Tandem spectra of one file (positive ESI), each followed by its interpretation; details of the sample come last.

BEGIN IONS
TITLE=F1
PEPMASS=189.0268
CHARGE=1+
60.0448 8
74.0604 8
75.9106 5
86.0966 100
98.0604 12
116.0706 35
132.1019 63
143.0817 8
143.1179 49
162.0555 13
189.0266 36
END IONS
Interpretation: The ion is C7H6N2NaO3+. Another ion of the same compound would help confirm this. Much of the strong signal is not assigned to this ion. Retention time: 0.7 min.

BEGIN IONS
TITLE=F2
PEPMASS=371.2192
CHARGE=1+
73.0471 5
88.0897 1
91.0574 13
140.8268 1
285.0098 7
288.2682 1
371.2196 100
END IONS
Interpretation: Likely siloxane background ion. Retention time: 6.8 min.

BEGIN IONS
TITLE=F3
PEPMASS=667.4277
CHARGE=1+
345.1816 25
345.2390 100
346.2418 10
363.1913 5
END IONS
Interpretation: Formula candidates: C34H59N4O9+, score 0.12. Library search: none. Retention time: 7.0 min.

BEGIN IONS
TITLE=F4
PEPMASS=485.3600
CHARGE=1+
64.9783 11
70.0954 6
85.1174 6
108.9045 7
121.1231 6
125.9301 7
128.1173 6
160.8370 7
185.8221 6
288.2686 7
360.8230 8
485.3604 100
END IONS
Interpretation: The ion is C29H50NaO4+. Another ion of the same compound would help confirm this. Retention time: 9.2 min.

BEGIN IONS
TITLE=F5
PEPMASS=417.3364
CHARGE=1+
59.9691 5
59.9847 6
64.9778 43
67.0379 5
83.0858 7 C6H11+
91.9108 6
95.0859 10 C7H11+
105.0403 6
163.1123 10 C11H15O+
190.8074 9
270.8294 7
317.2836 11 C22H37O+
399.3267 100 C27H43O2+ (loss of H2O)
400.3215 10
414.8805 8
417.3364 58 C27H45O3+ (precursor)
END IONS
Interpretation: The ion is C27H45O3+. This scan alone may not settle the call. Retention time: 8.6 min.

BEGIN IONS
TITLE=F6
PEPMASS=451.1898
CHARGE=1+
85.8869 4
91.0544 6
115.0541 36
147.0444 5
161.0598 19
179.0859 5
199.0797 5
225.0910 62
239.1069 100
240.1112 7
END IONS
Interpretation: Formula candidates: C22H31N2O6S+, score 0.61. Top candidate: [M+H]+ of C22H30N2O6S. Under C22H31N2O6S+: fragment formulas: 199.0797 C10H15O2S+, 161.0598 C10H9O2+, 147.0444 C9H7O2+, 115.0541 C9H7+, 91.0544 C7H7+. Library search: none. Retention time: 6.0 min.

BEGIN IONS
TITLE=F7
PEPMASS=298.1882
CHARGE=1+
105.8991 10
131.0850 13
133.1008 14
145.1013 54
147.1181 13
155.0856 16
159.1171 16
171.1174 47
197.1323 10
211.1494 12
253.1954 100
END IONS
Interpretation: Low-mass fragments fit 171.1174 C13H15+, 159.1171 C12H15+, 145.1013 C11H13+, 133.1008 C10H13+, 131.0850 C10H11+. No confident formula. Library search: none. Retention time: 6.5 min.

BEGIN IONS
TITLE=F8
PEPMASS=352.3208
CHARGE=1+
57.0704 22 C4H9+
67.0546 54 C5H7+
69.0701 15 C5H9+
71.0858 17 C5H11+
81.0701 83 C6H9+
83.0858 10 C6H11+
85.0710 5
93.0702 5 C7H9+
95.0856 100 C7H11+
97.1011 15 C7H13+
109.1013 44 C8H13+
119.0858 7 C9H11+
121.1010 6 C9H13+
123.1171 33 C9H15+
127.1120 4 C8H15O+
135.1170 8 C10H15+
137.0960 4 C9H13O+
137.1323 17 C10H17+
141.1279 8 C9H17O+
149.1330 5 C11H17+
151.1489 5 C11H19+
159.0387 4
161.1331 7 C12H17+
179.1431 5 C12H19O+
187.1486 5 C14H19+
195.1373 4 C12H19O2+
317.2845 16 C22H37O+ (loss of H2O + NH3)
335.2936 55 C22H39O2+ (loss of NH3)
336.2978 6
352.3223 5 C22H42NO2+ (precursor)
END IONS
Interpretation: A weak lead: FA 22:3, C22H38O2, [M+NH4]+. Retention time: 7.5 min.

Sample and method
Organism: Rattus norvegicus
Instrument: Q Exactive
Preparation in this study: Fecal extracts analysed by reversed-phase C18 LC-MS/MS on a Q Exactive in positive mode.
Treatment: control diet
Material: feces
Setting: normal light-dark cycle
Title: ONR Primary - Rat - fecal
MassIVE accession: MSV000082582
